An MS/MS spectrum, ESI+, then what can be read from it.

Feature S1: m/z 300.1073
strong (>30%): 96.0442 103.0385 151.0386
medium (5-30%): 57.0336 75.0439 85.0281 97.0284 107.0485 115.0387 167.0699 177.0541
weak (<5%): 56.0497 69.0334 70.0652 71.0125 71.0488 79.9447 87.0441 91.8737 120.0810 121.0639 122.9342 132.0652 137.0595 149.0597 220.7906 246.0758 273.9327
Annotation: Likely formula C13H17NO7 ([M+H]+, ion C13H18NO7+). Confidence 0.84. Eluted at 1.8 min.
Peak assignments: 177.0541: C10H9O3+; 167.0699: C9H11O3+; 151.0386: C8H7O3+; 132.0652: C5H10NO3+; 121.0639: C8H9O+; 120.0810: C8H10N+; 115.0387: C5H7O3+; 107.0485: C7H7O+; 103.0385: C4H7O3+; 97.0284: C5H5O2+; 96.0442: C5H6NO+; 87.0441: C4H7O2+; 85.0281: C4H5O2+; 75.0439: C3H7O2+; 71.0125: C3H3O2+; 57.0336: C3H5O+

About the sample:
Listed for the study as a whole: Aspergillaceae sp., Meruliaceae sp.
MS platform: Q Exactive Plus
Run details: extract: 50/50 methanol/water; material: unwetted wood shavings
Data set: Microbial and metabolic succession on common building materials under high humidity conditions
